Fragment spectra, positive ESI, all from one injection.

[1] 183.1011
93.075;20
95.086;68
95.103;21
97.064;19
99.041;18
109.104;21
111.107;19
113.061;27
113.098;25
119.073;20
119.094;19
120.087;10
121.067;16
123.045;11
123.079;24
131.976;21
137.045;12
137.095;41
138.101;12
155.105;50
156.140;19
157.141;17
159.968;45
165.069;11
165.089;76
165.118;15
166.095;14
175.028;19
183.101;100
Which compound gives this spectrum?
Peaks explained: 165.089 C10H13O2+, 155.105 C9H15O2+, 95.086 C7H11+. Ion C10H15O3+, likely [M+H]+ of C10H14O3; structure open. Eluted at 216 s.

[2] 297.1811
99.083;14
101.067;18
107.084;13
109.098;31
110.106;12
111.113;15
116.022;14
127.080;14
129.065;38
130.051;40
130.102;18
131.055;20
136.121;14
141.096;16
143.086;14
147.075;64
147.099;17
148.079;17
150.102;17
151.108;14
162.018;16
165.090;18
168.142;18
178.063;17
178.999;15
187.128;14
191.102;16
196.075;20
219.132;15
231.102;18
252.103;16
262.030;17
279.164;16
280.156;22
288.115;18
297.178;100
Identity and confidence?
Main product ions: 280.156 C15H22NO4+, 147.075 C5H11N2O3+, 130.051 C5H8NO3+, 129.065 C5H9N2O2+. Tentative composition C15H25N2O4+. Eluted at 214 s.

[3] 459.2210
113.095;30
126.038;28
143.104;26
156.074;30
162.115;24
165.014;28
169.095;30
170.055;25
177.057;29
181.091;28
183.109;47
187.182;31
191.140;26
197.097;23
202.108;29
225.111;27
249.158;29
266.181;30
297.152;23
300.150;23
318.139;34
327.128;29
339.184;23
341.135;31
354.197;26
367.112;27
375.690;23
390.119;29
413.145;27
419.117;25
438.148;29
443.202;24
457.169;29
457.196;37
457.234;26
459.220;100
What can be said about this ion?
Composition C20H36NaO10+; not identified further. Another ion of the same compound would help confirm this. Much of the strong signal is not assigned to this ion. Eluted at 212 s.

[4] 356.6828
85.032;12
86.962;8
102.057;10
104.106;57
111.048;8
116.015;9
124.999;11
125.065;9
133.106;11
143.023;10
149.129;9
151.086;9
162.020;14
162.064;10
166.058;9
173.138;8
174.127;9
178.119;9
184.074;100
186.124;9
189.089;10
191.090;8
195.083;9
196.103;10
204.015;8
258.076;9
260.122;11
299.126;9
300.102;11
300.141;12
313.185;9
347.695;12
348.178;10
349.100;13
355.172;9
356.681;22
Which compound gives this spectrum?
Fragments with one fitting formula: 104.106 C5H14NO+, 102.057 C4H8NO2+. Often a marker: 104.106 (choline); isomers are possible. Eluted at 212 s.

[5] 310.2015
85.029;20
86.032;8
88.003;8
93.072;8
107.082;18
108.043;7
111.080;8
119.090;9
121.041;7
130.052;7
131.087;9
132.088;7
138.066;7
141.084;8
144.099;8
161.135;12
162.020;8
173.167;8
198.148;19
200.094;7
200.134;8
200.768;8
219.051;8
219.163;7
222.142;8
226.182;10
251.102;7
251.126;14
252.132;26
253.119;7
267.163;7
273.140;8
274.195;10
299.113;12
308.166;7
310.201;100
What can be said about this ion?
Main product ions: 198.148 C11H20NO2+, 85.029 C4H5O2+. Tentative composition C17H28NO4+. Eluted at 209 s.

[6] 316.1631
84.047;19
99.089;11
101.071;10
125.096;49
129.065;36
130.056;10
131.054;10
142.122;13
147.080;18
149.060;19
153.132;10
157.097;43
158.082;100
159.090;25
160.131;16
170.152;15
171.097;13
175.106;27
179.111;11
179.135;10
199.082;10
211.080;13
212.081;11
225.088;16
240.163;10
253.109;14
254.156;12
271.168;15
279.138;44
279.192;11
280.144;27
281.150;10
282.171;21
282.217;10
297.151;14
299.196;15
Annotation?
Mass differences fit 2 H2O to 280.144. Fragments with one fitting formula: 101.071 C4H9N2O+. Eluted at 207 s.

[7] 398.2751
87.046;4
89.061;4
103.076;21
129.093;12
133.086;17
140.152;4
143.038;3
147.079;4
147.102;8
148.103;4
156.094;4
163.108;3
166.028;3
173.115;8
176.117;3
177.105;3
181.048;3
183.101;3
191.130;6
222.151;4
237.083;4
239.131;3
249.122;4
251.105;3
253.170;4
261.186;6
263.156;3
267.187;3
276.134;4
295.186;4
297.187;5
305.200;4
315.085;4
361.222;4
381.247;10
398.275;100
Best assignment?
Tentative composition C18H40NO8+. Another ion of the same compound would help confirm this. Eluted at 209 s.

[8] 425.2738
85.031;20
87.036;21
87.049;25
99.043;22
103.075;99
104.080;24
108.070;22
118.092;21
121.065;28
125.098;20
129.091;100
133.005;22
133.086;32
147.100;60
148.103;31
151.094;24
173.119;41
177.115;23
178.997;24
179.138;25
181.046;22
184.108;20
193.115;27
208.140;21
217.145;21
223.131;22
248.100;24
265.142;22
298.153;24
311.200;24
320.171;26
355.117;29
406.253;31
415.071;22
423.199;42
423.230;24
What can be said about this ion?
Tentative composition C20H41O9+. Eluted at 215 s.

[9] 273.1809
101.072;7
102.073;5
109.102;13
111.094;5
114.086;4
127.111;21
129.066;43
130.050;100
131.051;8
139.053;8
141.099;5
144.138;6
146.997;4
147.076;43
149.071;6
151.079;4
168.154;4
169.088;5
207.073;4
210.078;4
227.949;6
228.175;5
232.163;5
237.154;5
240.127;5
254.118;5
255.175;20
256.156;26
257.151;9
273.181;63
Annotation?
Fragment formulas: 147.076 C5H11N2O3+, 130.050 C5H8NO3+, 129.066 C5H9N2O2+. [M+H]+ of C13H24N2O4; probably N-octanoylglutamine, CCCCCCCC(=O)NC(CCC(N)=O)C(=O)O or a near isomer. Likely class: Carboxylic acids and derivatives. Eluted at 209 s.
Possible structures for C13H24N2O4 [M+H]+ (probability): N-octanoylglutamine, CCCCCCCC(=O)NC(CCC(N)=O)C(=O)O (0.31); CC(C)CCCCC(=O)NC(CCC(N)=O)C(=O)O (in silico) (0.04); other (0.65)

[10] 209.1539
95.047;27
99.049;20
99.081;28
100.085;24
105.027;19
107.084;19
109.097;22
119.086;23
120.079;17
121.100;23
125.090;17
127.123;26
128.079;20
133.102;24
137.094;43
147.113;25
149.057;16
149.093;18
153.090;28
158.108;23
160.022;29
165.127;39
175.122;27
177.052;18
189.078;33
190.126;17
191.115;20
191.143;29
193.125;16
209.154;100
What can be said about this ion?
Composition C13H21O2+; not identified further. Eluted at 210 s.

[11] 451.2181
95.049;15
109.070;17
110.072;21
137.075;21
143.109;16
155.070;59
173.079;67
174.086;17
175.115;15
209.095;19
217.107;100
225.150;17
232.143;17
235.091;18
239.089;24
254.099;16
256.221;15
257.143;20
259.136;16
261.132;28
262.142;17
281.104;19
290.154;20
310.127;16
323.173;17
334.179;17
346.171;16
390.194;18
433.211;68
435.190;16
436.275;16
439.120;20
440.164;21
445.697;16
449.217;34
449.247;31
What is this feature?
Ion C20H35O11+, likely [M+H]+ of C20H34O11; structure open. Likely class: Carboxylic acids and derivatives. A better scan would help confirm this. Eluted at 208 s.
Possible structures for C20H34O11 [M+H]+ (probability): O=C(O)CCCCC(=O)OCCOCCOC(=O)CCCCC(=O)OCCOCCO (in silico) (0.06); O=C(CCCCC(=O)OCCOCCOC(=O)CCCCC(=O)OCCO)OCCO (in silico) (0.05); other (0.89)

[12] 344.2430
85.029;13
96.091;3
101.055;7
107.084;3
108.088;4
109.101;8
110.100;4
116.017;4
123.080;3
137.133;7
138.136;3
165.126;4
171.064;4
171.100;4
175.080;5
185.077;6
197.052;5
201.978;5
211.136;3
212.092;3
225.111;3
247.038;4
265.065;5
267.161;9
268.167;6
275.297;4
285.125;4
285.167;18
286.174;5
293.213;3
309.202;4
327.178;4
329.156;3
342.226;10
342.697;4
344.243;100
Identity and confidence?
Tentative composition C18H34NO5+. A better scan would help confirm this. Eluted at 208 s.

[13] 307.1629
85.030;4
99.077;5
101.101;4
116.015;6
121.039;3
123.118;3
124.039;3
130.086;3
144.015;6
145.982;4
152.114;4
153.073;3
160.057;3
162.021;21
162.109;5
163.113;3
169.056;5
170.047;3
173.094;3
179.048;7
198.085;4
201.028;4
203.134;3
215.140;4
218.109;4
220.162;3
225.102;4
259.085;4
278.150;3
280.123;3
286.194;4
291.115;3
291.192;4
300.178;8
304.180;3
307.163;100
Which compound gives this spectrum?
Composition C14H24N2NaO4+; not identified further. Another ion of the same compound would help confirm this. Eluted at 215 s.

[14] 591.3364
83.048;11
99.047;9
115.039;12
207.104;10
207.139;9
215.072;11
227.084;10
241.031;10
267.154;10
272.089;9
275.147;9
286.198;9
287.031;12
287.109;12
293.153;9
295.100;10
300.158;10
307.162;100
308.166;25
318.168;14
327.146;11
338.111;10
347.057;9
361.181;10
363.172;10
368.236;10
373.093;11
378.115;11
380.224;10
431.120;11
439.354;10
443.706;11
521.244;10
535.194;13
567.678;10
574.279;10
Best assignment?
Ion C28H48N4NaO8+, likely [2M+Na]+ of C14H24N2O4; structure open. Likely class: Carboxylic acids and derivatives. Another ion of the same compound would help confirm this. Eluted at 215 s.

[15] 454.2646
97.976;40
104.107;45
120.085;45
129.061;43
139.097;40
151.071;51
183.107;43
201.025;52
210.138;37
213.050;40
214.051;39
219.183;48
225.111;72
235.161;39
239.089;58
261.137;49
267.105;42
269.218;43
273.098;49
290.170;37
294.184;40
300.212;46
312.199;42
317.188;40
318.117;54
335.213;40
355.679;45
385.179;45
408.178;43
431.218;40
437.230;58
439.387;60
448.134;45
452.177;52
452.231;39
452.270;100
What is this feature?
Composition C20H40NO10+; not identified further. A better scan would help confirm this. Eluted at 212 s.

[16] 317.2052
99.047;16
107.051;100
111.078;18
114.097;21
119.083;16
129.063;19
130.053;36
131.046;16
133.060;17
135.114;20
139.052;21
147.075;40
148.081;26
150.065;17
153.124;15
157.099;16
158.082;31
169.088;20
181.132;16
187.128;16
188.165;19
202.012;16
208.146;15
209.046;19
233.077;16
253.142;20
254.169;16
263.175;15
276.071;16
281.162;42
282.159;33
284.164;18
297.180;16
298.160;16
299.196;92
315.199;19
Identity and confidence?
Tentative composition C15H29N2O5+. A better scan would help confirm this. Eluted at 209 s.

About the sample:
Organism or sample type: Homo sapiens
Acquired on: maXis
Preparation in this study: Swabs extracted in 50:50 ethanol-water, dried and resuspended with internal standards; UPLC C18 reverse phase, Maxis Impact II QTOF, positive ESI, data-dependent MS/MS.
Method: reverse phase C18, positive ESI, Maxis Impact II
Material: skin swab, armpit
Time: Week 8
Clinical group: healthy
Study: Lululemon clothes study
Keywords: clothes, beauty
